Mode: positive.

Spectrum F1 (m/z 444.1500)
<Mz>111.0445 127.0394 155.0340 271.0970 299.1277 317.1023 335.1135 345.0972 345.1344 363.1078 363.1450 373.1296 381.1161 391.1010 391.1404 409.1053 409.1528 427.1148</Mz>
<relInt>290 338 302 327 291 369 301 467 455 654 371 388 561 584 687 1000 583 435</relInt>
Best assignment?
Likely formula C19H22O11 ([M+NH4]+, ion C19H26NO11+). RT = 3.2 min.
Fragment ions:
- 111.0445 C6H7O2+
- 127.0394 C6H7O3+
- 155.0340 C7H7O4+
- 271.0970 C16H15O4+
- 317.1023 C17H17O6+
- 335.1135 C17H19O7+
- 345.0972 C18H17O7+
- 363.1078 C18H19O8+

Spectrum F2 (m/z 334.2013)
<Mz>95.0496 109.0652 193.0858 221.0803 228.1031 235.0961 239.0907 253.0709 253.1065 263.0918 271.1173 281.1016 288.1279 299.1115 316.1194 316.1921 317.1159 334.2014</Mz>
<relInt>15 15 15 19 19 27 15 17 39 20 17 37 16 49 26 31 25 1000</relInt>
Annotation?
Tentative composition C19H28NO4+. RT = 3.2 min

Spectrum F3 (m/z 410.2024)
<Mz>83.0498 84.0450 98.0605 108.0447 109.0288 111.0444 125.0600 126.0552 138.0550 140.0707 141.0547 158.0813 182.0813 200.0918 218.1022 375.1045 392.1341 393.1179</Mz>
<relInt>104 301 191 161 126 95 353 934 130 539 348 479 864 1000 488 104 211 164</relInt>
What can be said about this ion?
Tentative formulas, best first: C17H32NO10+ (score 0.76, explains 82%). Assuming C17H32NO10+: main product ions: 218.1022 C9H16NO5+, 200.0918 C9H14NO4+, 182.0813 C9H12NO3+, 158.0813 C7H12NO3+, 141.0547 C7H9O3+, 125.0600 C7H9O2+, 111.0444 C6H7O2+, 109.0288 C6H5O2+, 83.0498 C5H7O+. RT = 3.0 min

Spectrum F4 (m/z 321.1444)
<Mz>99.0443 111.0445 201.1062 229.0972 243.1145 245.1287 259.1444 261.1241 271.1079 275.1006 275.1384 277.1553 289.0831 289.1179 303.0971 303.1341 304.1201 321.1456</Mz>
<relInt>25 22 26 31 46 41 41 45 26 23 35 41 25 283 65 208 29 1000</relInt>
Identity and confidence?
The ion is C16H21N2O5+. RT = 3.0 min.
Fragment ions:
- 99.0443 C5H7O2+
- 111.0445 C6H7O2+
- 229.0972 C13H13N2O2+
- 243.1145 C14H15N2O2+
- 245.1287 C14H17N2O2+
- 259.1444 C15H19N2O2+
- 261.1241 C14H17N2O3+
- 271.1079 C15H15N2O3+
- 277.1553 C15H21N2O3+
- 303.1341 C16H19N2O4+
- 321.1456 C16H21N2O5+ (precursor)

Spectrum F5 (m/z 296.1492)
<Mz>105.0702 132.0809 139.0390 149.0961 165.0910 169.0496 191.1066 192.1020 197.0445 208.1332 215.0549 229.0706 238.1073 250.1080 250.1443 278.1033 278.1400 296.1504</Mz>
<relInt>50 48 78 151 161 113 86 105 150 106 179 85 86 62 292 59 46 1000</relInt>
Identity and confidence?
Likely formula C15H21NO5 ([M+H]+, ion C15H22NO5+). RT = 3.2 min.
Fragment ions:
- 105.0702 C8H9+
- 132.0809 C9H10N+
- 139.0390 C7H7O3+
- 149.0961 C10H13O+
- 165.0910 C10H13O2+
- 169.0496 C8H9O4+
- 191.1066 C12H15O2+
- 192.1020 C11H14NO2+
- 197.0445 C9H9O5+
- 208.1332 C12H18NO2+
- 238.1073 C12H16NO4+
- 250.1080 C13H16NO4+
- 250.1443 C14H20NO3+
- 278.1400 C15H20NO4+
- 296.1504 C15H22NO5+ (precursor)

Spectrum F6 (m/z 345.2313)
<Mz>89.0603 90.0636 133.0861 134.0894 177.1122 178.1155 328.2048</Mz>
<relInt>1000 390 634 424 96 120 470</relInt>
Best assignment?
[M+NH4]+ of C14H30O8, probably heptaethylene glycol, OCCOCCOCCOCCOCCOCCOCCO. Likely class: Organooxygen compounds. The selected precursor is its M+1 isotope peak. RT = 3.3 min

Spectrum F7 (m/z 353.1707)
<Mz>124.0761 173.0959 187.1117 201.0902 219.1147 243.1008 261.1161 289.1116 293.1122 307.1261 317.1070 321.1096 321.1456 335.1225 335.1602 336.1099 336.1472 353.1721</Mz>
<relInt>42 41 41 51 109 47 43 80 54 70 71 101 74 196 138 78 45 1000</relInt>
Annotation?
Neutral losses: H2O to 335.1602, CH4O to 321.1456. Small ions: 124.0761 C7H10NO+. RT = 3.2 min

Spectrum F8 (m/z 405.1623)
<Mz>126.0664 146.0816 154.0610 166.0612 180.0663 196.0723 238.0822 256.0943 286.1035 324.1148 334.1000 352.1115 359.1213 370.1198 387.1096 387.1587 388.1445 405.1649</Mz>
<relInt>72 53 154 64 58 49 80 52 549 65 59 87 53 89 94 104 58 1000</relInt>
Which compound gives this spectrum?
Small ions: 166.0612 C7H8N3O2+, 146.0816 C6H12NO3+, 126.0664 C5H8N3O+. RT = 3.1 min

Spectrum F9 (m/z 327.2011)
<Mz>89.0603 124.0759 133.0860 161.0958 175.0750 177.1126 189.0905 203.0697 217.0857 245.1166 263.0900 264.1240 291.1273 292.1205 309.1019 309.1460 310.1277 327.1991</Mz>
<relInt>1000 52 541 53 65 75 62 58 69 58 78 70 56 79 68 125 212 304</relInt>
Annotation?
[M+H]+ of C14H30O8; a weak lead is heptaethylene glycol, OCCOCCOCCOCCOCCOCCOCCO or something close to it. RT = 3.3 min.
Possible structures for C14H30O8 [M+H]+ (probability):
- 14% heptaethylene glycol, OCCOCCOCCOCCOCCOCCOCCO
- 86% none of these
Fragment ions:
- 89.0603 C4H9O2+
- 133.0860 C6H13O3+
- 161.0958 C11H13O+
- 175.0750 C11H11O2+
- 177.1126 C8H17O4+
- 327.1991 C14H31O8+ (precursor)

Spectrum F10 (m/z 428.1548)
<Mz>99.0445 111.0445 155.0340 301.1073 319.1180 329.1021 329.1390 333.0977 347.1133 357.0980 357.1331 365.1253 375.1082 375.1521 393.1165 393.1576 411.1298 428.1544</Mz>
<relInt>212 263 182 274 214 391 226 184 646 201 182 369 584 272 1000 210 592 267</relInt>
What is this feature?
Likely formula C19H22O10 ([M+NH4]+, ion C19H26NO10+). RT = 3.0 min.
Fragment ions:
- 99.0445 C5H7O2+
- 111.0445 C6H7O2+
- 155.0340 C7H7O4+
- 301.1073 C17H17O5+
- 319.1180 C17H19O6+
- 329.1021 C18H17O6+
- 333.0977 C17H17O7+
- 347.1133 C18H19O7+
- 357.0980 C19H17O7+
- 365.1253 C18H21O8+
- 375.1082 C19H19O8+
- 411.1298 C19H23O10+
- 428.1544 C19H26NO10+ (precursor)

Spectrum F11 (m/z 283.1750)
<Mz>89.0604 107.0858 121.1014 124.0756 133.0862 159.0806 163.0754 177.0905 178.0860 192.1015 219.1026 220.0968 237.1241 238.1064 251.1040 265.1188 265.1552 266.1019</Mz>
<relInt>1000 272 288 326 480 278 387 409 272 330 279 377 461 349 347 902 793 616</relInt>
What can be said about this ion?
Small ions: 133.0862 C6H13O3+, 124.0756 C7H10NO+, 89.0604 C4H9O2+. Commonly read as 133.0862 (polyethylene glycol unit), 89.0604 (polyethylene glycol unit), though other structures fit. RT = 3.0 min

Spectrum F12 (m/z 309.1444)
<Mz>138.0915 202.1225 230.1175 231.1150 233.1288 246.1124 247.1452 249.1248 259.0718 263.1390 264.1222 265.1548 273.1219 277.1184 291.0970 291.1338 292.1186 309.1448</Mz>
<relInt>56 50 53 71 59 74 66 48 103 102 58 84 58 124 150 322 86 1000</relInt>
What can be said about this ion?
Tentative composition C15H21N2O5+. RT = 3.1 min.
Fragment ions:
- 138.0915 C8H12NO+
- 202.1225 C13H16NO+
- 230.1175 C14H16NO2+
- 233.1288 C13H17N2O2+
- 246.1124 C14H16NO3+
- 247.1452 C14H19N2O2+
- 249.1248 C13H17N2O3+
- 263.1390 C14H19N2O3+
- 265.1548 C14H21N2O3+
- 277.1184 C14H17N2O4+
- 292.1186 C15H18NO5+
- 309.1448 C15H21N2O5+ (precursor)

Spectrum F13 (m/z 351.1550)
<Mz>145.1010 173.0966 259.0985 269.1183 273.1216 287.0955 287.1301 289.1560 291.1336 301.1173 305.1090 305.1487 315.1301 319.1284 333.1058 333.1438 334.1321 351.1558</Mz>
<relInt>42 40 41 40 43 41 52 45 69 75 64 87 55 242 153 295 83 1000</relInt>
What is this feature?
Tentative composition C17H23N2O6+. RT = 3.0 min

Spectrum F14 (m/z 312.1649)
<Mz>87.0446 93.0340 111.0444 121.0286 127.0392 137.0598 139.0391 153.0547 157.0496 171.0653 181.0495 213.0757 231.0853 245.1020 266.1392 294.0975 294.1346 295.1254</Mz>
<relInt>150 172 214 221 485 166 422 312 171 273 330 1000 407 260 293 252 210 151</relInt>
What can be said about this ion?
Tentative composition C12H26NO8+. RT = 3.1 min.
Fragment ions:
- 87.0446 C4H7O2+
- 93.0340 C6H5O+
- 111.0444 C6H7O2+
- 121.0286 C7H5O2+
- 127.0392 C6H7O3+
- 137.0598 C8H9O2+
- 139.0391 C7H7O3+
- 153.0547 C8H9O3+
- 157.0496 C7H9O4+
- 171.0653 C8H11O4+
- 181.0495 C9H9O4+
- 213.0757 C10H13O5+
- 245.1020 C11H17O6+

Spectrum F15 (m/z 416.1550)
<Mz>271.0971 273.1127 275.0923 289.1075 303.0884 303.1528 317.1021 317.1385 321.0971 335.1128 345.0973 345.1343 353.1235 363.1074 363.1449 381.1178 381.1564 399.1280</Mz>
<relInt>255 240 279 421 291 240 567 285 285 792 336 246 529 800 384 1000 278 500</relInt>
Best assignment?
Likely formula C18H22O10 ([M+NH4]+, ion C18H26NO10+). RT = 3.3 min.
Fragment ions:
- 271.0971 C16H15O4+
- 273.1127 C16H17O4+
- 275.0923 C15H15O5+
- 289.1075 C16H17O5+
- 317.1021 C17H17O6+
- 321.0971 C16H17O7+
- 335.1128 C17H19O7+
- 345.0973 C18H17O7+
- 353.1235 C17H21O8+
- 363.1074 C18H19O8+

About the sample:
Source given for the study: environmental samples
Acquired on: Q Exactive
Preparation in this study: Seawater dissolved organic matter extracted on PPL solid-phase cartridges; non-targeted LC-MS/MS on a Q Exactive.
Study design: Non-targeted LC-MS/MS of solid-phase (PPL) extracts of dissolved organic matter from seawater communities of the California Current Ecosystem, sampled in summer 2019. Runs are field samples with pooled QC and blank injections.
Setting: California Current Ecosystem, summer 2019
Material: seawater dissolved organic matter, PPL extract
Extract: PPL solid-phase extraction
Study: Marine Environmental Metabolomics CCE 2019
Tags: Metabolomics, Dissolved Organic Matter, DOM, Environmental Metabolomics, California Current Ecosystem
